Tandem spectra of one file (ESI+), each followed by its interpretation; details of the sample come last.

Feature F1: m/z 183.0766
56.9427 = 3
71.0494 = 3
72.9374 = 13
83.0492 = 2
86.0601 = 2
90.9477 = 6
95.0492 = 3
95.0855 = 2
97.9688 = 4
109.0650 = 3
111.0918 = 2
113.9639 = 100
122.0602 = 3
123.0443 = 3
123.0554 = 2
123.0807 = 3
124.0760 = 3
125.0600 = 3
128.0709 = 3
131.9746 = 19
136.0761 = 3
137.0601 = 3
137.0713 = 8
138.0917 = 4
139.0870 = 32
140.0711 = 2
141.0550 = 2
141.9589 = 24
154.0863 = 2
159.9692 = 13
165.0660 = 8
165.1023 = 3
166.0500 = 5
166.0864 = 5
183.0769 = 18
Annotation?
Ion formula probably C8H11N2O3+. Another ion of the same compound would help confirm this. Much of the strong signal is not assigned to this ion. Observed at 0.6 min.

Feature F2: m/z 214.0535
55.0547 = 3
70.0654 = 13 <C4H8N+ loss of C5H4O3S>
72.0811 = 41
73.0287 = 18 <C3H5O2+ loss of C6H7NOS>
77.0057 = 4
81.0337 = 4
84.0809 = 3
86.0966 = 3
95.0492 = 3
96.0444 = 10 <C5H6NO+ loss of C4H6O2S>
98.0601 = 3
109.0650 = 3
111.0554 = 3
116.0708 = 78 <C5H10NO2+ loss of C4H2OS>
119.0163 = 100 <C4H7O2S+ loss of C5H5NO>
120.0197 = 4
121.0121 = 3
123.0442 = 4 <C7H7O2+ loss of C2H5NOS>
124.0759 = 3
126.0552 = 3
151.0756 = 4
167.1292 = 8
168.0478 = 3
168.0656 = 8 <C8H10NO3+ loss of CH2S>
168.1021 = 3
168.1133 = 6
169.0497 = 8
169.0608 = 7
169.0972 = 5
170.0807 = 5 <C8H12NO3+ loss of CS>
185.1036 = 6
196.0611 = 3
196.0972 = 6
197.0452 = 3
198.0766 = 3
214.0537 = 5 <precursor>
Best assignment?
Ion formula probably C9H12NO3S+. Estimated probability 0.57. Observed at 0.6 min.

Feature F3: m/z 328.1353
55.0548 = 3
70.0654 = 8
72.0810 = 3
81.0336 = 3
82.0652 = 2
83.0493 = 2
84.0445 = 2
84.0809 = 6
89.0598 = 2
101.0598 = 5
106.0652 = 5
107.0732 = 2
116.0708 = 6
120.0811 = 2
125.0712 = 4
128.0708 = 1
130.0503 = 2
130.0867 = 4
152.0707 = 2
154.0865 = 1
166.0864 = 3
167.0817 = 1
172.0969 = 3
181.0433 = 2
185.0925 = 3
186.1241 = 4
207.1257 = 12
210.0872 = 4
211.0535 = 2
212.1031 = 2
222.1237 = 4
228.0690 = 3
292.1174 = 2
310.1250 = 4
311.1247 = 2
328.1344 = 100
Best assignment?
Losses from the precursor: H2O to 310.1250. Fragments with one fitting formula: 172.0969 C8H14NO3+, 154.0865 C8H12NO2+, 152.0707 C8H10NO2+, 130.0867 C6H12NO2+, 130.0503 C5H8NO3+, 128.0708 C6H10NO2+, 125.0712 C6H9N2O+, 120.0811 C8H10N+, 116.0708 C5H10NO2+, 106.0652 C7H8N+, 101.0598 C5H9O2+, 89.0598 C4H9O2+, 84.0809 C5H10N+, 84.0445 C4H6NO+, 83.0493 C5H7O+, 82.0652 C5H8N+, 81.0336 C5H5O+, 72.0810 C4H10N+, 70.0654 C4H8N+, 55.0548 C4H7+. Often a marker: 120.0811 (phenylalanine immonium), 89.0598 (polyethylene glycol unit), 84.0809 (lysine or pipecolate immonium); isomers are possible. No confident formula. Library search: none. Observed at 0.6 min.

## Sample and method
Species: Homo sapiens
MS platform: Q Exactive
Study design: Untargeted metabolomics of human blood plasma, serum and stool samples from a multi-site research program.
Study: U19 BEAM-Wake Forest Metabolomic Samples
Keywords: Serum, Plasma, Fecal
